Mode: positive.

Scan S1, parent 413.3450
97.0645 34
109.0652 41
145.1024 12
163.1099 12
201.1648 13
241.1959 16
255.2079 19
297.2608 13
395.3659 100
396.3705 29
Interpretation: Fragments with one fitting formula: 109.0652 C7H9O+. tR 6.8 min.

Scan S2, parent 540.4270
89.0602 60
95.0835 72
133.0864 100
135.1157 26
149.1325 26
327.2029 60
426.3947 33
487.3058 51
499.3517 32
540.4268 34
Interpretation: Best ion formula, uncertain: C31H58NO6+. tR 6.8 min.

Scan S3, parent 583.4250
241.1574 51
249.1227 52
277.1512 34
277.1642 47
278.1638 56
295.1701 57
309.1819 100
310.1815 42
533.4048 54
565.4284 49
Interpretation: No confident match or formula. tR 6.8 min.

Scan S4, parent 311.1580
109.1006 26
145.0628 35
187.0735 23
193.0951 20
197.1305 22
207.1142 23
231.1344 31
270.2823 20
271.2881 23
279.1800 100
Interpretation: No confident match or formula. tR 6.8 min.

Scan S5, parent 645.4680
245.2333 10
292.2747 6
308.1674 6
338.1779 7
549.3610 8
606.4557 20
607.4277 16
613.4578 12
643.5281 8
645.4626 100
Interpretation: No confident match or formula. tR 6.8 min.

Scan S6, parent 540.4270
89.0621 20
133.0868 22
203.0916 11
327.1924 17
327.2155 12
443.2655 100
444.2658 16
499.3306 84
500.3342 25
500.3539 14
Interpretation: Best ion formula, uncertain: C31H58NO6+. Some main peaks are unassigned, so the spectrum may be mixed. tR 6.9 min.

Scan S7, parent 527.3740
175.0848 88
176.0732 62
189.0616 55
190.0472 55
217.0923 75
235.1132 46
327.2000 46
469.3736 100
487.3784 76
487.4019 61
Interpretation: Unknown. tR 6.9 min.

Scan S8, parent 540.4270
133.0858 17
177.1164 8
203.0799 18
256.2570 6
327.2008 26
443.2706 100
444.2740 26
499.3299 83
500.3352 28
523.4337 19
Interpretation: Best ion formula, uncertain: C31H58NO6+. A better scan would help confirm this. Some main peaks are unassigned, so the spectrum may be mixed. tR 6.9 min.

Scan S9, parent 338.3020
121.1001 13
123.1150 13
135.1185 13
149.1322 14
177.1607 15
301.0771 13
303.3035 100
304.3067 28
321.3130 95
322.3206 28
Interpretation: Not annotated. tR 6.9 min.

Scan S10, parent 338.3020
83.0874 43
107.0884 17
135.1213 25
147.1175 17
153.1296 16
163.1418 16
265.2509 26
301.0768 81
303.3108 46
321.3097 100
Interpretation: No annotation. tR 6.9 min.

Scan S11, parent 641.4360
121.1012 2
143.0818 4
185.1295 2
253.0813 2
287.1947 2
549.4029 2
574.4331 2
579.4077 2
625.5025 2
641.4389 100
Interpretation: Fragments with one fitting formula: 143.0818 C6H11N2O2+, 121.1012 C9H13+. tR 6.9 min.

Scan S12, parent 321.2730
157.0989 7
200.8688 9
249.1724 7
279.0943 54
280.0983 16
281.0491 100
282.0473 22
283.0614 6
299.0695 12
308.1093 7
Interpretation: Reads as siloxane background ion. A better scan would help confirm this. tR 6.9 min.

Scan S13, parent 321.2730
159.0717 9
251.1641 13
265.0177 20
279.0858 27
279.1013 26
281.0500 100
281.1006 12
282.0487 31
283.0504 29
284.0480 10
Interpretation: Reads as siloxane background ion. A better scan would help confirm this. tR 6.9 min.

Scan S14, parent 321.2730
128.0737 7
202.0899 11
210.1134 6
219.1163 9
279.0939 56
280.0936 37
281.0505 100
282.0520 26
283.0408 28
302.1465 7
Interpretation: Reads as siloxane background ion. A better scan would help confirm this. tR 6.9 min.

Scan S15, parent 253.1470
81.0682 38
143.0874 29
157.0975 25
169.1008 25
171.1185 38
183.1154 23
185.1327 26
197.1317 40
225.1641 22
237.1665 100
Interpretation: Not annotated. tR 6.9 min.

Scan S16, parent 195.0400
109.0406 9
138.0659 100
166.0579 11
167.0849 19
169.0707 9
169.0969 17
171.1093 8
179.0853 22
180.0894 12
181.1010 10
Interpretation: Fragments with one fitting formula: 109.0406 C5H5N2O+. tR 6.9 min.

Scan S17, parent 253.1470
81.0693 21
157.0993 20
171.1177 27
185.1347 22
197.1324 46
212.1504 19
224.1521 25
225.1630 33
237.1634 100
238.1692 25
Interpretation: No confident match or formula. tR 7.0 min.

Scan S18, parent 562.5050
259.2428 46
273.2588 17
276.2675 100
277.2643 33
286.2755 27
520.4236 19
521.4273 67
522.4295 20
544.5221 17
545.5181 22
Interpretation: No annotation. tR 7.0 min.

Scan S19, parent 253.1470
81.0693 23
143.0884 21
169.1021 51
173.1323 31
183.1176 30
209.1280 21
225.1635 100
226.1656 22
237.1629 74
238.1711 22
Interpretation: Fragments with one fitting formula: 173.1323 C13H17+, 81.0693 C6H9+. tR 7.0 min.

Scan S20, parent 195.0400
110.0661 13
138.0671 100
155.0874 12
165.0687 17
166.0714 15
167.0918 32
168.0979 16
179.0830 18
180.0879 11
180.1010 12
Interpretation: No confident match or formula. tR 7.0 min.

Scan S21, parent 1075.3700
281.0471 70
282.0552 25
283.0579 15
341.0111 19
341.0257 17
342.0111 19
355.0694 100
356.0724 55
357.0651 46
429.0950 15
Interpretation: Reads as siloxane background ion. tR 7.0 min.

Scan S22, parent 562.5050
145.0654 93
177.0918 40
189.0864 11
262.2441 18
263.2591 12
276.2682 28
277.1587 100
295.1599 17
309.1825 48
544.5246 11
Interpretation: No confident match or formula. tR 7.0 min.

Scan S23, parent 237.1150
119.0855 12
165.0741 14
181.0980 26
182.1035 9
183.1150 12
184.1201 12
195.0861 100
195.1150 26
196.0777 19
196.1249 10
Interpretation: Fragments with one fitting formula: 119.0855 C9H11+. tR 7.0 min.

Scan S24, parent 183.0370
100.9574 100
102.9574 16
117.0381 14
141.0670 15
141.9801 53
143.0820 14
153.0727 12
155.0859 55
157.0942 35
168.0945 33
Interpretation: Unassigned. tR 7.0 min.

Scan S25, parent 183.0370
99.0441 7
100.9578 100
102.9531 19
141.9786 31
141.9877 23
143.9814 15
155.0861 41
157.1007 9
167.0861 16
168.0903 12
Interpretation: Unknown. tR 7.0 min.

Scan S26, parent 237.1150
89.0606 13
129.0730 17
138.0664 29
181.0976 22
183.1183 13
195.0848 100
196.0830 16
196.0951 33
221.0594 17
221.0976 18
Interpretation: Fragments with one fitting formula: 89.0606 C4H9O2+. tR 7.0 min.

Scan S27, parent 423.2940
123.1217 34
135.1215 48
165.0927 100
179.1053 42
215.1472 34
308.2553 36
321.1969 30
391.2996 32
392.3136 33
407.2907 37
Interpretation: No annotation. tR 7.1 min.

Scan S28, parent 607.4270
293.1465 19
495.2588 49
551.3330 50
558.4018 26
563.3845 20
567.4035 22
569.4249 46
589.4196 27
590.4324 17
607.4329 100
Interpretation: No annotation. tR 7.1 min.

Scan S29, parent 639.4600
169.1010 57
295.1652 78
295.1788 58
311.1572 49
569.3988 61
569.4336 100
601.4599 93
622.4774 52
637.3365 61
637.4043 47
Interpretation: Fragments with one fitting formula: 169.1010 C13H13+. tR 7.1 min.

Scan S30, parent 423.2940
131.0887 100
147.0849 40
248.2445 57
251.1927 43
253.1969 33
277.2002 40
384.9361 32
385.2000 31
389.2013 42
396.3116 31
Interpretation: Unassigned. tR 7.1 min.

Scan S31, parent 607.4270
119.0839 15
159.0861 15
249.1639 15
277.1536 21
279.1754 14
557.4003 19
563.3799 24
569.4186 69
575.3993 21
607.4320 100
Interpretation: Losses from the precursor: CH4O to 575.3993. tR 7.1 min.

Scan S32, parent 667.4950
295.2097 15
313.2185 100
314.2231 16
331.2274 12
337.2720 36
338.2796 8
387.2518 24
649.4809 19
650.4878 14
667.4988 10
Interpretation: Best ion formula, uncertain: C40H68NaO6+. This ion alone may not settle the call. tR 7.1 min.

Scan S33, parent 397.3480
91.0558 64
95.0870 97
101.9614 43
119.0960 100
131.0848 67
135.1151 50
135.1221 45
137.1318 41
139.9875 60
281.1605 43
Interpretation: The ion is C28H45O+. A better scan would help confirm this. tR 7.2 min.

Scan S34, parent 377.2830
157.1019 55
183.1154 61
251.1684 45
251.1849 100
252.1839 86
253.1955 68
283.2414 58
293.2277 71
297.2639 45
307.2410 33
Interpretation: Fragments with one fitting formula: 157.1019 C12H13+. tR 7.2 min.

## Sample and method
Organism: Lecanicillium psalliotae
MS platform: Xevo TQ MS
Strain: H35
Medium: coffee
Project: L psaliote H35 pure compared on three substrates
